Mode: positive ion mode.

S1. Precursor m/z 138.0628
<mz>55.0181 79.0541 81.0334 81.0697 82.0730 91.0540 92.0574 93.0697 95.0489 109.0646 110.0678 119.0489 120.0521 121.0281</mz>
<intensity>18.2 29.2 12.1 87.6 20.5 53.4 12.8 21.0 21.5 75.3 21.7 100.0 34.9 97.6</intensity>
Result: C8H9O2+; most likely C8H8O2 as [M+H]+. No structure assigned. The selected precursor is its M+1 isotope peak. RT 127 s.

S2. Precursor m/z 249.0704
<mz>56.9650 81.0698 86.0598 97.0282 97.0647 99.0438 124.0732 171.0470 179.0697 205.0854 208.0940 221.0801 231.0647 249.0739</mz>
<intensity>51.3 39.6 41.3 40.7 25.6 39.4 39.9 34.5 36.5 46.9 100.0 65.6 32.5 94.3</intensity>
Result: Low-mass fragments fit 97.0647 C6H9O+, 97.0282 C5H5O2+, 86.0598 C4H8NO+, 81.0698 C6H9+. Formula: undetermined. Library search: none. RT 70 s.

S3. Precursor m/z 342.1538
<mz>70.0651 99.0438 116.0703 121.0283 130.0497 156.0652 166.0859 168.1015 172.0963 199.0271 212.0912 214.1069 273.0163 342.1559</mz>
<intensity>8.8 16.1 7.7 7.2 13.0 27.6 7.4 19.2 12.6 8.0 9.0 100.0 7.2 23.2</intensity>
<ann>"C4H8N+" "C5H7O2+" "C5H10NO2+" "C7H5O2+" "C5H8NO3+" "C7H10NO3+ (C9H14O4 lost)" "C9H12NO2+ (C7H12O5 lost)" "C9H14NO2+ (C7H10O5 lost)" "C8H14NO3+ (C8H10O4 lost)" "" "C10H14NO4+ (C6H10O3 lost)" "C10H16NO4+ (C6H8O3 lost)" "" "C16H24NO7+ precursor"</ann>
Result: C16H24NO7+; most likely C16H23NO7 as [M+H]+. No structure assigned. RT 35 s.

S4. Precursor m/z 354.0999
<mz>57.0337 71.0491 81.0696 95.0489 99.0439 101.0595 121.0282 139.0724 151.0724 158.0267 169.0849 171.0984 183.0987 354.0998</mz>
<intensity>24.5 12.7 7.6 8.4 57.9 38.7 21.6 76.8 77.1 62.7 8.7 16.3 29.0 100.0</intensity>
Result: Low-mass fragments fit 101.0595 C5H9O2+, 99.0439 C5H7O2+, 95.0489 C6H7O+, 81.0696 C6H9+, 71.0491 C4H7O+, 57.0337 C3H5O+. Formula: undetermined. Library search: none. RT 42 s.

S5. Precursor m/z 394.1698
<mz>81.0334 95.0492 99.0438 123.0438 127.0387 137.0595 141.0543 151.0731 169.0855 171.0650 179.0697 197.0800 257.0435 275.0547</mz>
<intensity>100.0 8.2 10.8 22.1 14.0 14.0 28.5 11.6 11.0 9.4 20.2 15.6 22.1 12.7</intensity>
<ann>"C5H5O+" "C6H7O+" "C5H7O2+" "C7H7O2+" "C6H7O3+" "C8H9O2+" "C7H9O3+" "" "C9H13O3+" "C8H11O4+" "C10H11O3+" "C10H13O4+ (C6H15NO6 lost)" "" ""</ann>
Result: C16H28NO10+; most likely C16H24O10 as [M+NH4]+. No structure assigned. RT 38 s.
Structure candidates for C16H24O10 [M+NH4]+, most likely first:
- CCOC1(C)OC2OC(COC(C)=O)C(OC(C)=O)C(OC(C)=O)C2O1 21%
- COC1(COC(C)=O)OCC(COC(C)=O)C(OC(C)=O)C1OC(C)=O 6%
- CC(O)C1C(OC2OC(CO)C(O)C(O)C2O)OC=C2C(=O)OCCC21 5%
- not listed 68%

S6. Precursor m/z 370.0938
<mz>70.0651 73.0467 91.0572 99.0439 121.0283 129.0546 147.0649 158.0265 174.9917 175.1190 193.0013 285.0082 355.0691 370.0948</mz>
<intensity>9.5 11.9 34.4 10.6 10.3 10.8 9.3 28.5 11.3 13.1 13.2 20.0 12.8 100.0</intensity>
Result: Low-mass fragments fit 147.0649 C6H11O4+, 129.0546 C6H9O3+, 99.0439 C5H7O2+, 70.0651 C4H8N+. Commonly read as 70.0651 (proline immonium), though other structures fit. Formula: undetermined. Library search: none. RT 25 s.

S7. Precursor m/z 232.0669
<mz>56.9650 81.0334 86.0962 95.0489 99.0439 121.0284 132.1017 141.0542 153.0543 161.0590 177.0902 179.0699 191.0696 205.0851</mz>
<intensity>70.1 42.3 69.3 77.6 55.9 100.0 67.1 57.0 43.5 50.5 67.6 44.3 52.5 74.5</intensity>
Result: Low-mass fragments fit 141.0542 C7H9O3+. Formula: undetermined. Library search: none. RT 127 s.

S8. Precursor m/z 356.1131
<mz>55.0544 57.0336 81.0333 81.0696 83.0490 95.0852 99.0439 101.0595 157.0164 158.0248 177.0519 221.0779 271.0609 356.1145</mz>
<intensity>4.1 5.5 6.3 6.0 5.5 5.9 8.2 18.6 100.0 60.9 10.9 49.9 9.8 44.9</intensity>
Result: Low-mass fragments fit 101.0595 C5H9O2+, 99.0439 C5H7O2+, 95.0852 C7H11+, 83.0490 C5H7O+, 81.0696 C6H9+, 81.0333 C5H5O+, 57.0336 C3H5O+. Formula candidates: C14H23NNaO6S+ 0.18. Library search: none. RT 36 s.

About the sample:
Organism: Alternaria
Acquired on: Q Exactive
Preparation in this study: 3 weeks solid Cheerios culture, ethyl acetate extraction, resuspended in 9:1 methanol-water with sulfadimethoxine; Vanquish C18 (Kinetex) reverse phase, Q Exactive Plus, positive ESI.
Material: fungal culture extract
Method: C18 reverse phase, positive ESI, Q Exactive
Time: 3 weeks
Extract: ethyl acetate
Project: Chemical and Genetic Fungal Diversity
